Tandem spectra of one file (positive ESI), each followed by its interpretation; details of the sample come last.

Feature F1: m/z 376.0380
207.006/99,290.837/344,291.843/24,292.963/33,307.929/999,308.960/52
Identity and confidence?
Reads as inorganic or metal-containing ion. Estimated probability 0.65. Eluted at 5.3 min. Energy setting: 35.

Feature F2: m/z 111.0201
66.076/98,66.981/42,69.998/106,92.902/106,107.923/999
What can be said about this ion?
Reads as inorganic or metal-containing ion. Estimated probability 0.65. Eluted at 56.9 min. Energy setting: 35.

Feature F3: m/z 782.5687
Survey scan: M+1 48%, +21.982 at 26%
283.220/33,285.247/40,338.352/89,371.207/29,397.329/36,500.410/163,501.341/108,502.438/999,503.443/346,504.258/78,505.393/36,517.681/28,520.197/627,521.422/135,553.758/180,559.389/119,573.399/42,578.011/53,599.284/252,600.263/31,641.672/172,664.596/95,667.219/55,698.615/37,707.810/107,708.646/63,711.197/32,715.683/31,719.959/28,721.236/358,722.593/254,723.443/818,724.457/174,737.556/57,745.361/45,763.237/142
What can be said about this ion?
Tentative composition C44H81NO8P+. Some main peaks are unassigned, so the spectrum may be mixed. Eluted at 48.3 min. Energy setting: 35.

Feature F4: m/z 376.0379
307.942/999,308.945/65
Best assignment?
Ion formula C15H17Cl3N3O2+; adduct and structure open. A better scan would help confirm this. Some main peaks are unassigned, so the spectrum may be mixed. Eluted at 22.8 min. Energy setting: 35.

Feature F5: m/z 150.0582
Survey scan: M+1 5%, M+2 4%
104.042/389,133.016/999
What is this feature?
Tentative composition C5H12NO2S+. A better scan would help confirm this. Some main peaks are unassigned, so the spectrum may be mixed. Eluted at 8.8 min. Energy setting: 35.

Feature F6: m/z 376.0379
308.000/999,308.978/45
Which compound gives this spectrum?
[M+H]+ of C15H16Cl3N3O2, probably Prochloraz, CCCN(CCOc1c(Cl)cc(Cl)cc1Cl)C(=O)n1ccnc1. Estimated probability 0.85. Eluted at 28.9 min. Energy setting: 35.
Candidates for C15H16Cl3N3O2 [M+H]+, with the chance of each: 85% Prochloraz, CCCN(CCOc1c(Cl)cc(Cl)cc1Cl)C(=O)n1ccnc1; 15% something else
Fragment ions: 308.978 C14H8Cl3N2+ (loss of CH9NO2); 308.000 C12H13Cl3NO2+ (loss of C3H4N2)

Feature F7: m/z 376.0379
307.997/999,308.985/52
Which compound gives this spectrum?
Tentative composition C15H17Cl3N3O2+. Some main peaks are unassigned, so the spectrum may be mixed. Eluted at 34.3 min. Energy setting: 35.

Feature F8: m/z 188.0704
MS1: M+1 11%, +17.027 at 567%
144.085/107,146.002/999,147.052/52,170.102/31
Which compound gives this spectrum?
Tentative composition C11H10NO2+. Another ion of the same compound would help confirm this. Some main peaks are unassigned, so the spectrum may be mixed. Eluted at 17.3 min. Energy setting: 35.

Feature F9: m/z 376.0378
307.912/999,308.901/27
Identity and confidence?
Tentative composition C15H17Cl3N3O2+. Some main peaks are unassigned, so the spectrum may be mixed. Eluted at 13.1 min. Energy setting: 35.

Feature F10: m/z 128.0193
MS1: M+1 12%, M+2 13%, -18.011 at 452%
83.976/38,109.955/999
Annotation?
Reads as inorganic or metal-containing ion. Estimated probability 0.65. Eluted at 4.6 min. Energy setting: 35.

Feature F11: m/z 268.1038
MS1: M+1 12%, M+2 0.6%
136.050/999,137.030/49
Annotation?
[M+H]+ of C10H13N5O4, probably Adenosine, Nc1ncnc2c1ncn2C1OC(CO)C(O)C1O. A better scan would help confirm this. Estimated probability 0.76. Eluted at 12.6 min. Energy setting: 35.
Candidates for C10H13N5O4 [M+H]+, with the chance of each: 76% Adenosine, Nc1ncnc2c1ncn2C1OC(CO)C(O)C1O; 24% something else
Fragment ions: 136.050 C6H6N3O+

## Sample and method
Study organism: Cucurbita maxima
Acquired on: LTQ-Orbitrap XL (Thermo Fisher Scientific)
This injection: treatment: boiled; isolate: KDRI2022_SE67_CM0001; organism: Cucurbita maxima; tissue: fruit
Dataset: LC-MS analysis of boiled squash
